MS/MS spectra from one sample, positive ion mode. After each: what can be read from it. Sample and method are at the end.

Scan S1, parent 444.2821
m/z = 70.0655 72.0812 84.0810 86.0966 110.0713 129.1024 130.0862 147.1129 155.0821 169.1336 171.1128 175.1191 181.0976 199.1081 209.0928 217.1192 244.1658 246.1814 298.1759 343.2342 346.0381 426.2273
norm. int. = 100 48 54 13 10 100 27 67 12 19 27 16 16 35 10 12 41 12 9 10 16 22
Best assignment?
Fragments with one fitting formula: 155.0821 C7H11N2O2+, 147.1129 C6H15N2O2+, 130.0862 C6H12NO2+, 129.1024 C6H13N2O+, 110.0713 C5H8N3+, 86.0966 C5H12N+, 84.0810 C5H10N+, 72.0812 C4H10N+, 70.0655 C4H8N+. Often a marker: 84.0810 (lysine or pipecolate immonium), 70.0655 (proline immonium); isomers are possible. Ranked ion formulas (unconfirmed): C20H38N5O6+, score 0.17. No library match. Eluted at 18 s.

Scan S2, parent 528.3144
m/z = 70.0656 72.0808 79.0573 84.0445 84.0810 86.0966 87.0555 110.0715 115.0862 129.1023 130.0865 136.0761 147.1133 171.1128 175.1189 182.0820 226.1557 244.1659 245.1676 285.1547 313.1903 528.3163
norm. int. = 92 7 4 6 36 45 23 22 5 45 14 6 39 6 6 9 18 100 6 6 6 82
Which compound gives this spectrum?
Fragments with one fitting formula: 147.1133 C6H15N2O2+, 136.0761 C8H10NO+, 130.0865 C6H12NO2+, 129.1023 C6H13N2O+, 110.0715 C5H8N3+, 87.0555 C3H7N2O+, 86.0966 C5H12N+, 84.0810 C5H10N+, 84.0445 C4H6NO+, 72.0808 C4H10N+, 70.0656 C4H8N+. Often a marker: 110.0715 (histidine immonium), 86.0966 (leucine or isoleucine immonium), 84.0810 (lysine or pipecolate immonium); isomers are possible. No confident formula. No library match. Eluted at 29 s.

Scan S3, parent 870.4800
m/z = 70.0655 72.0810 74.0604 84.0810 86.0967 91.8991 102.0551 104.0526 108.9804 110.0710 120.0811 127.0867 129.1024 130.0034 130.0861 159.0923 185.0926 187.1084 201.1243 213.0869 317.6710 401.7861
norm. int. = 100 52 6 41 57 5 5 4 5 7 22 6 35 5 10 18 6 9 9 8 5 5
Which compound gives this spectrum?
Fragments with one fitting formula: 159.0923 C10H11N2+, 129.1024 C6H13N2O+, 127.0867 C6H11N2O+, 120.0811 C8H10N+, 110.0710 C5H8N3+, 102.0551 C4H8NO2+, 86.0967 C5H12N+, 84.0810 C5H10N+, 74.0604 C3H8NO+, 72.0810 C4H10N+, 70.0655 C4H8N+. Often a marker: 159.0923 (tryptophan immonium), 120.0811 (phenylalanine immonium), 86.0967 (leucine or isoleucine immonium); isomers are possible. No confident formula. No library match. Eluted at 202 s.

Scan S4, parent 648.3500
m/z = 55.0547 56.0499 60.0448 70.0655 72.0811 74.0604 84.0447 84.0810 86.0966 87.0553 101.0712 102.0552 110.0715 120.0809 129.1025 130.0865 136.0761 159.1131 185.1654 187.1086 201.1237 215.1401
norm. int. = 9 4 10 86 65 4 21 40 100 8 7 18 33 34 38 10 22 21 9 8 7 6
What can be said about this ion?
Fragments with one fitting formula: 159.1131 C7H15N2O2+, 136.0761 C8H10NO+, 130.0865 C6H12NO2+, 129.1025 C6H13N2O+, 120.0809 C8H10N+, 110.0715 C5H8N3+, 102.0552 C4H8NO2+, 101.0712 C4H9N2O+, 87.0553 C3H7N2O+, 86.0966 C5H12N+, 84.0810 C5H10N+, 84.0447 C4H6NO+, 72.0811 C4H10N+, 70.0655 C4H8N+, 60.0448 C2H6NO+, 55.0547 C4H7+. Often a marker: 136.0761 (tyrosine immonium), 120.0809 (phenylalanine immonium), 110.0715 (histidine immonium); isomers are possible. Ranked ion formulas (unconfirmed): C33H50N3O10+, score 0.15. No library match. Eluted at 219 s.

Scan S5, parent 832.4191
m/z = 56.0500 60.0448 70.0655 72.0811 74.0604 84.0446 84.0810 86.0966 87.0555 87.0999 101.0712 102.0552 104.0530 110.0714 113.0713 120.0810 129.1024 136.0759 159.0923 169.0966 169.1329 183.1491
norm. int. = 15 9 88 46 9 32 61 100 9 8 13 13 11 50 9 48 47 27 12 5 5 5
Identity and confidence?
Fragments with one fitting formula: 159.0923 C10H11N2+, 136.0759 C8H10NO+, 129.1024 C6H13N2O+, 120.0810 C8H10N+, 113.0713 C5H9N2O+, 110.0714 C5H8N3+, 102.0552 C4H8NO2+, 101.0712 C4H9N2O+, 87.0555 C3H7N2O+, 86.0966 C5H12N+, 84.0810 C5H10N+, 84.0446 C4H6NO+, 74.0604 C3H8NO+, 72.0811 C4H10N+, 70.0655 C4H8N+, 60.0448 C2H6NO+, 56.0500 C3H6N+. Often a marker: 136.0759 (tyrosine immonium), 120.0810 (phenylalanine immonium), 110.0714 (histidine immonium); isomers are possible. No confident formula. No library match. Eluted at 238 s.

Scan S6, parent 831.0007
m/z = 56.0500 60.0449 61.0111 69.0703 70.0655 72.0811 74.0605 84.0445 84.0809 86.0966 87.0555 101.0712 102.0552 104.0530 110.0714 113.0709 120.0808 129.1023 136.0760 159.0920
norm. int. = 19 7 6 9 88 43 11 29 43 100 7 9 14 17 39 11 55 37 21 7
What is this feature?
Fragments with one fitting formula: 159.0920 C10H11N2+, 136.0760 C8H10NO+, 129.1023 C6H13N2O+, 120.0808 C8H10N+, 113.0709 C5H9N2O+, 110.0714 C5H8N3+, 102.0552 C4H8NO2+, 101.0712 C4H9N2O+, 87.0555 C3H7N2O+, 86.0966 C5H12N+, 84.0809 C5H10N+, 84.0445 C4H6NO+, 74.0605 C3H8NO+, 72.0811 C4H10N+, 70.0655 C4H8N+, 69.0703 C5H9+, 60.0449 C2H6NO+, 56.0500 C3H6N+. Often a marker: 136.0760 (tyrosine immonium), 120.0808 (phenylalanine immonium), 110.0714 (histidine immonium); isomers are possible. No confident formula. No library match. Eluted at 245 s.

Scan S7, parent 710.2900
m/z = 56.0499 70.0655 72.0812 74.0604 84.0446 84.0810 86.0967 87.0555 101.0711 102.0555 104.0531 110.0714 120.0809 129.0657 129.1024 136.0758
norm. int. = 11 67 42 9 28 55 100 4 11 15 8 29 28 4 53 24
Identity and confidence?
Fragments with one fitting formula: 136.0758 C8H10NO+, 129.1024 C6H13N2O+, 120.0809 C8H10N+, 110.0714 C5H8N3+, 102.0555 C4H8NO2+, 101.0711 C4H9N2O+, 86.0967 C5H12N+, 84.0810 C5H10N+, 84.0446 C4H6NO+, 74.0604 C3H8NO+, 72.0812 C4H10N+, 70.0655 C4H8N+, 56.0499 C3H6N+. Often a marker: 136.0758 (tyrosine immonium), 120.0809 (phenylalanine immonium), 110.0714 (histidine immonium); isomers are possible. Ranked ion formulas (unconfirmed): C34H45N3NaO12+, score 0.44. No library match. Eluted at 252 s.

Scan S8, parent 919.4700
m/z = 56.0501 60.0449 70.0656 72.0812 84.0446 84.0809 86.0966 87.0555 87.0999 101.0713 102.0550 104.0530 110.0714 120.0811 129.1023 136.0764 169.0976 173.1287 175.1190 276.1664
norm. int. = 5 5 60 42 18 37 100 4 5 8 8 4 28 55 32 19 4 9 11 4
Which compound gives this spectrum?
Fragments with one fitting formula: 173.1287 C8H17N2O2+, 136.0764 C8H10NO+, 129.1023 C6H13N2O+, 120.0811 C8H10N+, 110.0714 C5H8N3+, 102.0550 C4H8NO2+, 101.0713 C4H9N2O+, 86.0966 C5H12N+, 84.0809 C5H10N+, 84.0446 C4H6NO+, 72.0812 C4H10N+, 70.0656 C4H8N+, 56.0501 C3H6N+. Often a marker: 136.0764 (tyrosine immonium), 120.0811 (phenylalanine immonium), 110.0714 (histidine immonium); isomers are possible. No confident formula. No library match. Eluted at 253 s.

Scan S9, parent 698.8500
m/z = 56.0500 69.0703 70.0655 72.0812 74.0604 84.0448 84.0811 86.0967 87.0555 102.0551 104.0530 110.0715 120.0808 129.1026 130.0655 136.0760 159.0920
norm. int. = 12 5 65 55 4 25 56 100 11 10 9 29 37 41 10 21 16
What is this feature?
Fragments with one fitting formula: 159.0920 C10H11N2+, 136.0760 C8H10NO+, 130.0655 C9H8N+, 129.1026 C6H13N2O+, 120.0808 C8H10N+, 110.0715 C5H8N3+, 102.0551 C4H8NO2+, 87.0555 C3H7N2O+, 86.0967 C5H12N+, 84.0811 C5H10N+, 84.0448 C4H6NO+, 72.0812 C4H10N+, 70.0655 C4H8N+, 69.0703 C5H9+, 56.0500 C3H6N+. Often a marker: 159.0920 (tryptophan immonium), 136.0760 (tyrosine immonium), 120.0808 (phenylalanine immonium); isomers are possible. No confident formula. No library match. Eluted at 254 s.

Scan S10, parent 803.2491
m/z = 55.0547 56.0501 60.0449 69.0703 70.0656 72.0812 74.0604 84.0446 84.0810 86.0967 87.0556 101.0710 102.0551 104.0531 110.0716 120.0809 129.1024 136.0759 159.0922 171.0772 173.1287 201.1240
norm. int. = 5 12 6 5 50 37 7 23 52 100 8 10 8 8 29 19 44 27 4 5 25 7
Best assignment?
Fragments with one fitting formula: 173.1287 C8H17N2O2+, 136.0759 C8H10NO+, 129.1024 C6H13N2O+, 120.0809 C8H10N+, 110.0716 C5H8N3+, 102.0551 C4H8NO2+, 101.0710 C4H9N2O+, 87.0556 C3H7N2O+, 86.0967 C5H12N+, 84.0810 C5H10N+, 84.0446 C4H6NO+, 74.0604 C3H8NO+, 72.0812 C4H10N+, 70.0656 C4H8N+, 69.0703 C5H9+, 60.0449 C2H6NO+, 56.0501 C3H6N+. Often a marker: 136.0759 (tyrosine immonium), 120.0809 (phenylalanine immonium), 110.0716 (histidine immonium); isomers are possible. No confident formula. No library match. Eluted at 261 s.

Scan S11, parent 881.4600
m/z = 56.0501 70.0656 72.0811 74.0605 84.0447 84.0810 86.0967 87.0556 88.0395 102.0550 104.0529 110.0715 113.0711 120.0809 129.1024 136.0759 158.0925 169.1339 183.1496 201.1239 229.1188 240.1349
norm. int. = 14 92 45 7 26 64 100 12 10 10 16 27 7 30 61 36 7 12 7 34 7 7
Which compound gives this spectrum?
Fragments with one fitting formula: 169.1339 C9H17N2O+, 158.0925 C6H12N3O2+, 136.0759 C8H10NO+, 129.1024 C6H13N2O+, 120.0809 C8H10N+, 113.0711 C5H9N2O+, 110.0715 C5H8N3+, 102.0550 C4H8NO2+, 88.0395 C3H6NO2+, 87.0556 C3H7N2O+, 86.0967 C5H12N+, 84.0810 C5H10N+, 84.0447 C4H6NO+, 74.0605 C3H8NO+, 72.0811 C4H10N+, 70.0656 C4H8N+, 56.0501 C3H6N+. Often a marker: 136.0759 (tyrosine immonium), 120.0809 (phenylalanine immonium), 110.0715 (histidine immonium); isomers are possible. No confident formula. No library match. Eluted at 264 s.

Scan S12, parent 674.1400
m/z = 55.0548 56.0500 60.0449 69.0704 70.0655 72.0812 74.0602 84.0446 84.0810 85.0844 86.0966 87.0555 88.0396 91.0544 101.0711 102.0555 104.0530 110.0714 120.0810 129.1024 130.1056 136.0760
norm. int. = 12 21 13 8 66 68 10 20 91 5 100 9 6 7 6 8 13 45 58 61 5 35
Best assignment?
Fragments with one fitting formula: 136.0760 C8H10NO+, 129.1024 C6H13N2O+, 120.0810 C8H10N+, 110.0714 C5H8N3+, 102.0555 C4H8NO2+, 101.0711 C4H9N2O+, 91.0544 C7H7+, 88.0396 C3H6NO2+, 87.0555 C3H7N2O+, 86.0966 C5H12N+, 84.0810 C5H10N+, 84.0446 C4H6NO+, 74.0602 C3H8NO+, 72.0812 C4H10N+, 70.0655 C4H8N+, 69.0704 C5H9+, 60.0449 C2H6NO+, 56.0500 C3H6N+, 55.0548 C4H7+. Often a marker: 136.0760 (tyrosine immonium), 120.0810 (phenylalanine immonium), 110.0714 (histidine immonium); isomers are possible. No confident formula. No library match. Eluted at 272 s.

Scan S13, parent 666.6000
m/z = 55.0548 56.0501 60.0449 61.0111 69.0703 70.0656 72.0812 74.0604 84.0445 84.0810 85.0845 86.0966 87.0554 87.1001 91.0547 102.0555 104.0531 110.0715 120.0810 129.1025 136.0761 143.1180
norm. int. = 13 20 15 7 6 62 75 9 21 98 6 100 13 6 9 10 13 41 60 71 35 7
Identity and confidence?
Fragments with one fitting formula: 143.1180 C7H15N2O+, 136.0761 C8H10NO+, 129.1025 C6H13N2O+, 120.0810 C8H10N+, 110.0715 C5H8N3+, 102.0555 C4H8NO2+, 91.0547 C7H7+, 87.0554 C3H7N2O+, 86.0966 C5H12N+, 84.0810 C5H10N+, 84.0445 C4H6NO+, 74.0604 C3H8NO+, 72.0812 C4H10N+, 70.0656 C4H8N+, 69.0703 C5H9+, 60.0449 C2H6NO+, 56.0501 C3H6N+, 55.0548 C4H7+. Often a marker: 136.0761 (tyrosine immonium), 120.0810 (phenylalanine immonium), 110.0715 (histidine immonium); isomers are possible. No confident formula. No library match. Eluted at 272 s.

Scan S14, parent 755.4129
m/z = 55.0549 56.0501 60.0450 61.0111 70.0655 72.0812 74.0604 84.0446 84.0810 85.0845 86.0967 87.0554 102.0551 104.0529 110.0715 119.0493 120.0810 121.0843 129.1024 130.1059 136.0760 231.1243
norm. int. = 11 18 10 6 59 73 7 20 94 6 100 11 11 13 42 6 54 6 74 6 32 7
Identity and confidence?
Fragments with one fitting formula: 136.0760 C8H10NO+, 129.1024 C6H13N2O+, 120.0810 C8H10N+, 110.0715 C5H8N3+, 102.0551 C4H8NO2+, 87.0554 C3H7N2O+, 86.0967 C5H12N+, 84.0810 C5H10N+, 84.0446 C4H6NO+, 74.0604 C3H8NO+, 72.0812 C4H10N+, 70.0655 C4H8N+, 60.0450 C2H6NO+, 56.0501 C3H6N+, 55.0549 C4H7+. Often a marker: 136.0760 (tyrosine immonium), 120.0810 (phenylalanine immonium), 110.0715 (histidine immonium); isomers are possible. No confident formula. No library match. Eluted at 273 s.

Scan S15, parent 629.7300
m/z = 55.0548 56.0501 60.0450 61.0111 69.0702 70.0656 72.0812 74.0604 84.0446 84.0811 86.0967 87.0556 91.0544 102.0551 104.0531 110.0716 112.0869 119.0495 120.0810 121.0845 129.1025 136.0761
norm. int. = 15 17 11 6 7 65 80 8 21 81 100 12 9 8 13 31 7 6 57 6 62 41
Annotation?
Fragments with one fitting formula: 136.0761 C8H10NO+, 129.1025 C6H13N2O+, 120.0810 C8H10N+, 112.0869 C5H10N3+, 110.0716 C5H8N3+, 102.0551 C4H8NO2+, 91.0544 C7H7+, 87.0556 C3H7N2O+, 86.0967 C5H12N+, 84.0811 C5H10N+, 84.0446 C4H6NO+, 74.0604 C3H8NO+, 72.0812 C4H10N+, 70.0656 C4H8N+, 69.0702 C5H9+, 60.0450 C2H6NO+, 56.0501 C3H6N+, 55.0548 C4H7+. Often a marker: 136.0761 (tyrosine immonium), 120.0810 (phenylalanine immonium), 110.0716 (histidine immonium); isomers are possible. No confident formula. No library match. Eluted at 273 s.

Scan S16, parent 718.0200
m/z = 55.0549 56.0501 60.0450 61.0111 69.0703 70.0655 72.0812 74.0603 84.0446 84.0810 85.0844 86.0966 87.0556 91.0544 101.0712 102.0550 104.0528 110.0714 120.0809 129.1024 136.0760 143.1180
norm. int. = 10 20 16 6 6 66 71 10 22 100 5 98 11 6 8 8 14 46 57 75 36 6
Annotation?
Fragments with one fitting formula: 143.1180 C7H15N2O+, 136.0760 C8H10NO+, 129.1024 C6H13N2O+, 120.0809 C8H10N+, 110.0714 C5H8N3+, 102.0550 C4H8NO2+, 101.0712 C4H9N2O+, 91.0544 C7H7+, 87.0556 C3H7N2O+, 86.0966 C5H12N+, 84.0810 C5H10N+, 84.0446 C4H6NO+, 74.0603 C3H8NO+, 72.0812 C4H10N+, 70.0655 C4H8N+, 69.0703 C5H9+, 60.0450 C2H6NO+, 56.0501 C3H6N+, 55.0549 C4H7+. Often a marker: 136.0760 (tyrosine immonium), 120.0809 (phenylalanine immonium), 110.0714 (histidine immonium); isomers are possible. No confident formula. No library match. Eluted at 274 s.

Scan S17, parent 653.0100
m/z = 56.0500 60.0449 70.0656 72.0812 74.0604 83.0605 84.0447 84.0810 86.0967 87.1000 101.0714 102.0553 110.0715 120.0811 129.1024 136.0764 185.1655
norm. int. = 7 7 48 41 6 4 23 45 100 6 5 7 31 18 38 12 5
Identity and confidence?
Fragments with one fitting formula: 136.0764 C8H10NO+, 129.1024 C6H13N2O+, 120.0811 C8H10N+, 110.0715 C5H8N3+, 102.0553 C4H8NO2+, 101.0714 C4H9N2O+, 86.0967 C5H12N+, 84.0810 C5H10N+, 84.0447 C4H6NO+, 74.0604 C3H8NO+, 72.0812 C4H10N+, 70.0656 C4H8N+, 60.0449 C2H6NO+, 56.0500 C3H6N+. Often a marker: 120.0811 (phenylalanine immonium), 110.0715 (histidine immonium), 86.0967 (leucine or isoleucine immonium); isomers are possible. No confident formula. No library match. Eluted at 281 s.

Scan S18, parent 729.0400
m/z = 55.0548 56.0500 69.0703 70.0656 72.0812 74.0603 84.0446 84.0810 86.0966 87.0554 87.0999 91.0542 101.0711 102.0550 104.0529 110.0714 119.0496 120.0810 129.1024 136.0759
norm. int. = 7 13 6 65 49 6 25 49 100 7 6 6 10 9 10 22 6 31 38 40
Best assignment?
Fragments with one fitting formula: 136.0759 C8H10NO+, 129.1024 C6H13N2O+, 120.0810 C8H10N+, 110.0714 C5H8N3+, 102.0550 C4H8NO2+, 101.0711 C4H9N2O+, 91.0542 C7H7+, 87.0554 C3H7N2O+, 86.0966 C5H12N+, 84.0810 C5H10N+, 84.0446 C4H6NO+, 74.0603 C3H8NO+, 72.0812 C4H10N+, 70.0656 C4H8N+, 69.0703 C5H9+, 56.0500 C3H6N+, 55.0548 C4H7+. Often a marker: 136.0759 (tyrosine immonium), 120.0810 (phenylalanine immonium), 110.0714 (histidine immonium); isomers are possible. No confident formula. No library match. Eluted at 283 s.

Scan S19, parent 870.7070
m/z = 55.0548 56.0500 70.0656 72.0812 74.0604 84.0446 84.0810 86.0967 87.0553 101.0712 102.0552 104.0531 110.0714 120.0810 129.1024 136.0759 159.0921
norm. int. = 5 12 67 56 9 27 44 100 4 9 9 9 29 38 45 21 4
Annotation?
Fragments with one fitting formula: 136.0759 C8H10NO+, 129.1024 C6H13N2O+, 120.0810 C8H10N+, 110.0714 C5H8N3+, 102.0552 C4H8NO2+, 101.0712 C4H9N2O+, 86.0967 C5H12N+, 84.0810 C5H10N+, 84.0446 C4H6NO+, 74.0604 C3H8NO+, 72.0812 C4H10N+, 70.0656 C4H8N+, 56.0500 C3H6N+, 55.0548 C4H7+. Often a marker: 136.0759 (tyrosine immonium), 120.0810 (phenylalanine immonium), 110.0714 (histidine immonium); isomers are possible. No confident formula. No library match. Eluted at 302 s.

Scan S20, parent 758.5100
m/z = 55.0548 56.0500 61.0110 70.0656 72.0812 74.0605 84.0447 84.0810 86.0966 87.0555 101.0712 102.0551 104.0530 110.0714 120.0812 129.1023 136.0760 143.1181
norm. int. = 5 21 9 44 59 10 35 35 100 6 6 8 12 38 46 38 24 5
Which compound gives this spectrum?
Fragments with one fitting formula: 136.0760 C8H10NO+, 129.1023 C6H13N2O+, 120.0812 C8H10N+, 110.0714 C5H8N3+, 102.0551 C4H8NO2+, 101.0712 C4H9N2O+, 87.0555 C3H7N2O+, 86.0966 C5H12N+, 84.0810 C5H10N+, 84.0447 C4H6NO+, 74.0605 C3H8NO+, 72.0812 C4H10N+, 70.0656 C4H8N+, 56.0500 C3H6N+. Often a marker: 136.0760 (tyrosine immonium), 120.0812 (phenylalanine immonium), 110.0714 (histidine immonium); isomers are possible. No confident formula. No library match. Eluted at 311 s.

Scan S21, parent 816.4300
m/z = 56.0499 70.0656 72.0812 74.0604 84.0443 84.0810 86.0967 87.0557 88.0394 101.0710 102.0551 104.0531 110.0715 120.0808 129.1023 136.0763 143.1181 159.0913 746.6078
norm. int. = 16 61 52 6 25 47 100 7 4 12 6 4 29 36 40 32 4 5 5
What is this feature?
Fragments with one fitting formula: 159.0913 C10H11N2+, 136.0763 C8H10NO+, 129.1023 C6H13N2O+, 120.0808 C8H10N+, 110.0715 C5H8N3+, 102.0551 C4H8NO2+, 101.0710 C4H9N2O+, 87.0557 C3H7N2O+, 86.0967 C5H12N+, 84.0810 C5H10N+, 84.0443 C4H6NO+, 74.0604 C3H8NO+, 72.0812 C4H10N+, 70.0656 C4H8N+, 56.0499 C3H6N+. Often a marker: 136.0763 (tyrosine immonium), 120.0808 (phenylalanine immonium), 110.0715 (histidine immonium); isomers are possible. No confident formula. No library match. Eluted at 318 s.

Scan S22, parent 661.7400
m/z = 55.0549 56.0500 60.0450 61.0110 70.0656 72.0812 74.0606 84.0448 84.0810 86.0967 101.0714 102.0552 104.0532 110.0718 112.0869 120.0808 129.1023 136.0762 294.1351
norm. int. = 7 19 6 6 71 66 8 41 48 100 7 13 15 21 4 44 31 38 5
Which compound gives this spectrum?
Fragments with one fitting formula: 136.0762 C8H10NO+, 129.1023 C6H13N2O+, 120.0808 C8H10N+, 102.0552 C4H8NO2+, 101.0714 C4H9N2O+, 86.0967 C5H12N+, 84.0810 C5H10N+, 84.0448 C4H6NO+, 74.0606 C3H8NO+, 72.0812 C4H10N+, 70.0656 C4H8N+, 60.0450 C2H6NO+, 56.0500 C3H6N+, 55.0549 C4H7+. Often a marker: 136.0762 (tyrosine immonium), 120.0808 (phenylalanine immonium), 86.0967 (leucine or isoleucine immonium); isomers are possible. No confident formula. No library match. Eluted at 318 s.

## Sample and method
Source: Mus musculus
Acquired on: Q Exactive
This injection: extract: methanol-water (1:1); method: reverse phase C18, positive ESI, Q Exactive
Title: ABX 3D Mouse Plates 1-16
Tags: 3DMouse
